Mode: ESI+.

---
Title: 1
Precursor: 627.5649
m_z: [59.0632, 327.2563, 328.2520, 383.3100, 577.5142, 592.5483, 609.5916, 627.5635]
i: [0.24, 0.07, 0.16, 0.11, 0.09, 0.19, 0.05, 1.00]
Tentative composition C37H75N2O5+. This ion alone may not settle the call. It comes off at 7.9 min.

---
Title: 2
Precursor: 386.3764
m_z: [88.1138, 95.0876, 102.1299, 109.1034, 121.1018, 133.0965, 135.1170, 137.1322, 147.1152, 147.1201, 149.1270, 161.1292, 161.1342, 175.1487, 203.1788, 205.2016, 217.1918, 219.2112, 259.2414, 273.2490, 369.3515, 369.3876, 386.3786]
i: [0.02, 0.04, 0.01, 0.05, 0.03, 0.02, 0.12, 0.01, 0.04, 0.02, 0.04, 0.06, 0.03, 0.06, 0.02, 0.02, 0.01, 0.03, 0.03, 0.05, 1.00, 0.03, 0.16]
Neutral losses: NH3 to 369.3515. Candidate ion formulas, none certain: C27H48N+, score 0.52. Top candidate: [M+H]+ of C27H47N. Assuming C27H48N+: peaks explained: 369.3515 C27H45+, 175.1487 C13H19+, 135.1170 C10H15+. It comes off at 10.5 min.

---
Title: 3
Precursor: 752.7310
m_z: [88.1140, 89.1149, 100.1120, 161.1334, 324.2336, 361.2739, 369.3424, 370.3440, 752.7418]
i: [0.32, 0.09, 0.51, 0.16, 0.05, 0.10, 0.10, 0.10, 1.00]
By mass alone: 161.1334 C12H17+, 100.1120 C6H14N+. It comes off at 11.3 min.

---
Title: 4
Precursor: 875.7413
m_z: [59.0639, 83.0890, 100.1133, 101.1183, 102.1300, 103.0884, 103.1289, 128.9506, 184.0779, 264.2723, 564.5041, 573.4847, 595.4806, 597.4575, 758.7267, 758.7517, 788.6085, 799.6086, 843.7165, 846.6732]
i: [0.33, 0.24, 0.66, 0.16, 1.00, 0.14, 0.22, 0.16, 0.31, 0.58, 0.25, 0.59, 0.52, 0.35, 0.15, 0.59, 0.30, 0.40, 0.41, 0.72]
Neutral losses: CH4O to 843.7165. By mass alone: 100.1133 C6H14N+. It comes off at 9.6 min.

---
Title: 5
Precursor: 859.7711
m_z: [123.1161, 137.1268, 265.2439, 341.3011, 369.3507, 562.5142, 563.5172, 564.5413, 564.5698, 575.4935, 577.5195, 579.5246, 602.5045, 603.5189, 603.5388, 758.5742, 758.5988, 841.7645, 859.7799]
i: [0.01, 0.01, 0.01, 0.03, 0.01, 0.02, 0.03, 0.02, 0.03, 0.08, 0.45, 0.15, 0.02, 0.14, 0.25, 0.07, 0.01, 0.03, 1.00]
ion: [null, null, null, null, null, null, null, null, null, null, "C37H69O4+", null, null, null, "C39H71O4+", null, null, "C55H101O5+", "C55H103O6+ (precursor)"]
C55H103O6+; most likely C55H102O6 as [M+H]+. No structure assigned. Class: Glycerolipids. Confidence 0.78. It comes off at 10.6 min.

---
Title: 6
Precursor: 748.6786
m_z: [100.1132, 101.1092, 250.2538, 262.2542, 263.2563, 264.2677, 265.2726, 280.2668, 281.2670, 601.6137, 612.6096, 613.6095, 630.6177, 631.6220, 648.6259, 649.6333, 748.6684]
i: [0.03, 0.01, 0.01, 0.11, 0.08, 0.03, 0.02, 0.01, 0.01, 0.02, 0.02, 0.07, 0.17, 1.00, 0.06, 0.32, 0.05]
ion: [null, null, null, "C18H32N+", null, null, null, null, null, null, null, null, "C42H80NO2+", "C46H79+", null, "C46H81O+", null]
Tentative composition C47H90NO5+. Confidence 0.65. It comes off at 8.5 min.

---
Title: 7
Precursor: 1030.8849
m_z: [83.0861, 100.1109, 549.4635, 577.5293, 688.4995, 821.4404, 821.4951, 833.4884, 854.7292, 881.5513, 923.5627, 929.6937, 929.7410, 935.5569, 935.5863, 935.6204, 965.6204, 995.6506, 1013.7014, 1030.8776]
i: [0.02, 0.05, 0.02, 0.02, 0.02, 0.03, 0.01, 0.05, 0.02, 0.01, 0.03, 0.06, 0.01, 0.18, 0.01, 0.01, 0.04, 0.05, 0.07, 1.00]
Tentative composition C67H116NO6+. A better scan would help confirm this. It comes off at 10.3 min.

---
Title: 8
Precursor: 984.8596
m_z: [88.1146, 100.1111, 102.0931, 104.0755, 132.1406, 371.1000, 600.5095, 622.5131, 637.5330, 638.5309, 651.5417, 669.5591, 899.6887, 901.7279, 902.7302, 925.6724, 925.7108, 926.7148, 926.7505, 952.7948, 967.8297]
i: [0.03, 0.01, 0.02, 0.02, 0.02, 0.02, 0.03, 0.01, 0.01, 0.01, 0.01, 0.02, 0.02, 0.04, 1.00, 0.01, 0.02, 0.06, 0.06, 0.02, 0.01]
Tentative composition C60H115NNaO7+. This ion alone may not settle the call. It comes off at 10.0 min.

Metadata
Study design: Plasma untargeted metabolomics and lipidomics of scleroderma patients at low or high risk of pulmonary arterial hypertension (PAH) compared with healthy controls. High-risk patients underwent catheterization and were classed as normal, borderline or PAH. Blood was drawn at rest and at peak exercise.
Run type: pooled QC
Method: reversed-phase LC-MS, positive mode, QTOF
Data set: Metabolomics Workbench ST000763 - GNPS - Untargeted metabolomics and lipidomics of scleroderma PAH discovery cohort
